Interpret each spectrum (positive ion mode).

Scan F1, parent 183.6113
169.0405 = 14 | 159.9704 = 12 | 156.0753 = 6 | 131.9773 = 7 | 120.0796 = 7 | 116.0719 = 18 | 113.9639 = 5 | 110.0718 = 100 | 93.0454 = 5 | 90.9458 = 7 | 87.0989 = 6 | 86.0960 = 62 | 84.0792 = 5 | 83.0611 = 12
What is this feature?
No confident match or formula. Retention 0.5 min.

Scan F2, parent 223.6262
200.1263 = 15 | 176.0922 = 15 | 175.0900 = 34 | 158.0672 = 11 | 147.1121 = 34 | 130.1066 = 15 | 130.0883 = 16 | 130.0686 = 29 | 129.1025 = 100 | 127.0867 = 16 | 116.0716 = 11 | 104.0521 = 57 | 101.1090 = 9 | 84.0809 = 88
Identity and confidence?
Unknown. Retention 0.5 min.

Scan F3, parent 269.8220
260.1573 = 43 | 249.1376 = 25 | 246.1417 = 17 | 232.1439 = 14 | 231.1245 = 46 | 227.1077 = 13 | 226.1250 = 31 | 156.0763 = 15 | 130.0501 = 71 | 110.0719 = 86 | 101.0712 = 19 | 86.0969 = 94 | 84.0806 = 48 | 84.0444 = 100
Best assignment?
No confident match or formula. Retention 0.6 min.

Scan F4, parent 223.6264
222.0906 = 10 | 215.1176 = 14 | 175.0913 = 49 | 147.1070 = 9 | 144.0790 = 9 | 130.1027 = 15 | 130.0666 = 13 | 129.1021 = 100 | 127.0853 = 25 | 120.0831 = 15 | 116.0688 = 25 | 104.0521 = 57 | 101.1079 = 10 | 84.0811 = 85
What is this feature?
No confident match or formula. Retention 0.6 min.

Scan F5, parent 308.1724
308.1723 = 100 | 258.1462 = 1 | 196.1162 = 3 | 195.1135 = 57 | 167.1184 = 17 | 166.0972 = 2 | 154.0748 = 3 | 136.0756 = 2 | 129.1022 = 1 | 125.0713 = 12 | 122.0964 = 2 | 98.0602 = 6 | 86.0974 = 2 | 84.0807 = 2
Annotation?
Ion C14H22N5O3+, likely [M+H]+ of C14H21N5O3; structure open. Retention 0.6 min.
Peak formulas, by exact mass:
  308.1723 C14H22N5O3+ (precursor)
  195.1135 C10H15N2O2+ (C4H7N3O lost)
  167.1184 C9H15N2O+ (C5H7N3O2 lost)
  125.0713 C6H9N2O+ (C8H13N3O2 lost)
  98.0602 C5H8NO+

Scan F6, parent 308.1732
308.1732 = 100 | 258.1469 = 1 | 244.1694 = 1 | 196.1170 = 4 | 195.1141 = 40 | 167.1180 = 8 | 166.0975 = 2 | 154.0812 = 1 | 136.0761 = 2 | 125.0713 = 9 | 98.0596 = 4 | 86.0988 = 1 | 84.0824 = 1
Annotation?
Ion C14H22N5O3+, likely [M+H]+ of C14H21N5O3; structure open. Retention 0.6 min.
Peak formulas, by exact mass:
  308.1732 C14H22N5O3+ (precursor)
  195.1141 C10H15N2O2+ (C4H7N3O lost)
  167.1180 C9H15N2O+ (C5H7N3O2 lost)
  166.0975 C8H12N3O+ (C6H10N2O2 lost)
  136.0761 C8H10NO+ (C6H12N4O2 lost)
  125.0713 C6H9N2O+ (C8H13N3O2 lost)
  98.0596 C5H8NO+

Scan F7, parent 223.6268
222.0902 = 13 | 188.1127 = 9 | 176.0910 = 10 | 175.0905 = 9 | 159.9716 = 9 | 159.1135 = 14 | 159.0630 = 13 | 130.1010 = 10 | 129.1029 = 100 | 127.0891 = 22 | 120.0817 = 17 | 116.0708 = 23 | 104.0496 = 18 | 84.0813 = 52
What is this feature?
No confident match or formula. Retention 0.6 min.

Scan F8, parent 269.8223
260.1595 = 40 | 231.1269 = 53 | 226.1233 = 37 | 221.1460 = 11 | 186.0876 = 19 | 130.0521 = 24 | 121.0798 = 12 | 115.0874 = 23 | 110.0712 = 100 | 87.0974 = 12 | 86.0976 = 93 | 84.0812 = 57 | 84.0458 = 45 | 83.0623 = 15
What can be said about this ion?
Not annotated. Retention 0.6 min.

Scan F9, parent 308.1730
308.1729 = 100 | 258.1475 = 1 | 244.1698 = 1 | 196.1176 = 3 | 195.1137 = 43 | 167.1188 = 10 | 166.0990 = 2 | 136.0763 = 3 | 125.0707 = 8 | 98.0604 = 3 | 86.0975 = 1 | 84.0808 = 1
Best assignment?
Ion C14H22N5O3+, likely [M+H]+ of C14H21N5O3; structure open. Retention 0.6 min.
Peak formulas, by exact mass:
  308.1729 C14H22N5O3+ (precursor)
  195.1137 C10H15N2O2+ (C4H7N3O lost)
  167.1188 C9H15N2O+ (C5H7N3O2 lost)
  136.0763 C8H10NO+ (C6H12N4O2 lost)
  125.0707 C6H9N2O+ (C8H13N3O2 lost)
  98.0604 C5H8NO+

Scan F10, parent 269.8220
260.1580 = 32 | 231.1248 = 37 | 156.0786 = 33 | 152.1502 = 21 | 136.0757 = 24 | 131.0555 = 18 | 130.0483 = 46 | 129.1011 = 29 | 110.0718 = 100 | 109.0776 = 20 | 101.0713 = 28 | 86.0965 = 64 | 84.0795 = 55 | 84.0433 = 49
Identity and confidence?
Unassigned. Retention 0.6 min.

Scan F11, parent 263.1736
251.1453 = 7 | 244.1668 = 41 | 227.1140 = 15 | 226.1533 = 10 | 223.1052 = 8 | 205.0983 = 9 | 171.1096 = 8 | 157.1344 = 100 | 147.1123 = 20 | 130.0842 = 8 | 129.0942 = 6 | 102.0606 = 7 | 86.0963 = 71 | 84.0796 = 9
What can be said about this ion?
By mass alone: 157.1344 C8H17N2O+, 86.0963 C5H12N+, 84.0796 C5H10N+. Retention 0.6 min.

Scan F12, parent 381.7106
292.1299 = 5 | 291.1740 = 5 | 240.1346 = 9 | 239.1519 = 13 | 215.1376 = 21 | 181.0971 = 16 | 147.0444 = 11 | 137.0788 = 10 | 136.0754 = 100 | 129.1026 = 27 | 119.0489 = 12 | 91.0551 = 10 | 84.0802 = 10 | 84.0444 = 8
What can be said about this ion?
By mass alone: 84.0802 C5H10N+, 84.0444 C4H6NO+. Retention 0.7 min.

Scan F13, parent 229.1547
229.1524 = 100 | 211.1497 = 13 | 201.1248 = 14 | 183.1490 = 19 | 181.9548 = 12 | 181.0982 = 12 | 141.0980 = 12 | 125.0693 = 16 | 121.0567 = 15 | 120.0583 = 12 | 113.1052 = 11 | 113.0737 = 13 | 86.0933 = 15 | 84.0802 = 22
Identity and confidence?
Tentative composition C11H21N2O3+. This scan alone may not settle the call. Retention 0.7 min.

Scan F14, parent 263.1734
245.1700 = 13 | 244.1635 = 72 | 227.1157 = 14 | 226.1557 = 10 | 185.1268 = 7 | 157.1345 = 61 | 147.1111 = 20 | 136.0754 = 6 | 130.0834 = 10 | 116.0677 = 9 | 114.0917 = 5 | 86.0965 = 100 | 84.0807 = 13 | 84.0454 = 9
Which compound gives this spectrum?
By mass alone: 157.1345 C8H17N2O+, 147.1111 C6H15N2O2+, 86.0965 C5H12N+, 84.0807 C5H10N+, 84.0454 C4H6NO+. Retention 0.7 min.

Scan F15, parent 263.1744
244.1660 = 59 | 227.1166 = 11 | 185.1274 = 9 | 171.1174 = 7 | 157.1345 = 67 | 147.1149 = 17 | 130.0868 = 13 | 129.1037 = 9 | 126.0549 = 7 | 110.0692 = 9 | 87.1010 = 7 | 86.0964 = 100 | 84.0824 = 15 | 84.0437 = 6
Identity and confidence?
By mass alone: 157.1345 C8H17N2O+, 86.0964 C5H12N+. Retention 0.7 min.

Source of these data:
Organism listed for the study: Escherichia coli
Acquired on: maXis 4G
Study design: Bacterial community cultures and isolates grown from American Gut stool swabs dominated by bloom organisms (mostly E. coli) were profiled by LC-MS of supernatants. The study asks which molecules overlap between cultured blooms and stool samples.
This injection: extract: solid-phase extraction, methanol eluate; material: culture supernatant; medium: tryptic soy broth
Data set: AMG Bloom Attack
Accession: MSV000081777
